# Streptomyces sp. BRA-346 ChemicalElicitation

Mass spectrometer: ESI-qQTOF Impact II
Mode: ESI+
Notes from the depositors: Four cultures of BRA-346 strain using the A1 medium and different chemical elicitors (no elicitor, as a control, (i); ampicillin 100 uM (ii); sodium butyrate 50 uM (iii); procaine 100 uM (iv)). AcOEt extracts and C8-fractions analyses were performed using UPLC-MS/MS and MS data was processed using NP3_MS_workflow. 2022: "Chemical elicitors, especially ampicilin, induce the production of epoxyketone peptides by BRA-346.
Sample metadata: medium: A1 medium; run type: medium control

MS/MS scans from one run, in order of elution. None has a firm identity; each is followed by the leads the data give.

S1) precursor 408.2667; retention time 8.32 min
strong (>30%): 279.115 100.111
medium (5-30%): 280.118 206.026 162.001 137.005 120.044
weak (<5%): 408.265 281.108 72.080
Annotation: Small ions: 100.111 C6H14N+. Formula candidates: C22H38N3O2S+ (score 0.11, explains 80%). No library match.

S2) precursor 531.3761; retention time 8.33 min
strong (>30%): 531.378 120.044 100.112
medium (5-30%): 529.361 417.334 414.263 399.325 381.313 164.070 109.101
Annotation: Fragment formulas: 414.263 C25H36NO4+, 100.112 C6H14N+. Best ion formula, uncertain: C31H51N2O5+. Likely class: Benzene and substituted derivatives. Estimated probability 0.67.

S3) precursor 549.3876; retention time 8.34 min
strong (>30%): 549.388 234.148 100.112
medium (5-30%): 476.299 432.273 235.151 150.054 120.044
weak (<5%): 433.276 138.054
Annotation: Ion C31H53N2O6+, likely [M+H]+ of C31H52N2O6; structure open. Estimated probability 0.76.

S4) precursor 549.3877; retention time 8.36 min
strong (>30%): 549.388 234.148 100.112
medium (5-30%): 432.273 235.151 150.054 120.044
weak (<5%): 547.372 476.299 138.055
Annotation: Main product ions: 476.299 C27H42NO6+, 432.273 C25H38NO5+, 234.148 C14H20NO2+, 150.054 C8H8NO2+, 100.112 C6H14N+. Ion C31H53N2O6+, likely [M+H]+ of C31H52N2O6; structure open. Estimated probability 0.76.

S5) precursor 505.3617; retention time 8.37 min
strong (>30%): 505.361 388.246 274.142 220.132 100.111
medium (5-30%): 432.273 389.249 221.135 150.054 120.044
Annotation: Small ions: 100.111 C6H14N+. Formula candidates: C29H49N2O5+ (score 0.32, explains 84%). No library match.

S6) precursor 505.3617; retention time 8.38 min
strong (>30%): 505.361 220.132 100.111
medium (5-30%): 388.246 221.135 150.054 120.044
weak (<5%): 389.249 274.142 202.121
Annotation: Small ions: 100.111 C6H14N+. Formula candidates: C29H49N2O5+ (score 0.33, explains 89%). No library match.

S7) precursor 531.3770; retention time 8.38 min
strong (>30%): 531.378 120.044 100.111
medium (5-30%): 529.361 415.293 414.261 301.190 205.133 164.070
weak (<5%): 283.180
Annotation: Best ion formula, uncertain: C31H51N2O5+. Likely class: Benzene and substituted derivatives. Estimated probability 0.67.

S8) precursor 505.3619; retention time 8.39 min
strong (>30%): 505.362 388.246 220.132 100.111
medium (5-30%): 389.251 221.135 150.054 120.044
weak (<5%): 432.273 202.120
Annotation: Small ions: 100.111 C6H14N+. Formula candidates: C29H49N2O5+ (score 0.25, explains 97%). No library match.

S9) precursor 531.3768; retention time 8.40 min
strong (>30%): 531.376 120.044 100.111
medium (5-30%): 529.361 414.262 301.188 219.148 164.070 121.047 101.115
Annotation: Fragment formulas: 414.262 C25H36NO4+, 219.148 C13H19N2O+, 164.070 C9H10NO2+, 100.111 C6H14N+. Best ion formula, uncertain: C31H51N2O5+. Likely class: Benzene and substituted derivatives. Estimated probability 0.67.

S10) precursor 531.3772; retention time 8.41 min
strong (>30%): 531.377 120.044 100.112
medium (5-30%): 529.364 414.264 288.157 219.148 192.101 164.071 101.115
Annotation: Best ion formula, uncertain: C31H51N2O5+. Likely class: Benzene and substituted derivatives. Estimated probability 0.67.

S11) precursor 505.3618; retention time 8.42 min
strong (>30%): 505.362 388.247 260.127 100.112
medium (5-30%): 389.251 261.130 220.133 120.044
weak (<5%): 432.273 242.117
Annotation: Small ions: 100.112 C6H14N+. Formula candidates: C29H49N2O5+ (score 0.29, explains 93%). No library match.

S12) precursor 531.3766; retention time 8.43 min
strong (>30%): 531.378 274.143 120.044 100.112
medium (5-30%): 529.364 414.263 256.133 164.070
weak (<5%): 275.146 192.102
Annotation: Main product ions: 414.263 C25H36NO4+, 274.143 C16H20NO3+, 256.133 C16H18NO2+, 192.102 C11H14NO2+, 164.070 C9H10NO2+, 100.112 C6H14N+. Best ion formula, uncertain: C31H51N2O5+. Likely class: Benzene and substituted derivatives. Estimated probability 0.67.

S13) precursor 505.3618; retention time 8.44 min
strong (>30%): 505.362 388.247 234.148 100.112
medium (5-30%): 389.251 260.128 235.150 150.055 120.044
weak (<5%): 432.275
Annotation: Small ions: 100.112 C6H14N+. Formula candidates: C29H49N2O5+ (score 0.34, explains 83%). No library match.

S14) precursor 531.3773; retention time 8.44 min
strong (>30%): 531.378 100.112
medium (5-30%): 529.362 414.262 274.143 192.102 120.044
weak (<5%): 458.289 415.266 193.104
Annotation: Best ion formula, uncertain: C31H51N2O5+. Likely class: Benzene and substituted derivatives. Estimated probability 0.67.

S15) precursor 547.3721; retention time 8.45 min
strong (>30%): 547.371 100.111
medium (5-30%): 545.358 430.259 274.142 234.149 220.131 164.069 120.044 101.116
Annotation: Main product ions: 274.142 C16H20NO3+, 234.149 C14H20NO2+, 220.131 C13H18NO2+, 164.069 C9H10NO2+, 100.111 C6H14N+. Best ion formula, uncertain: C31H51N2O6+. Estimated probability 0.84.
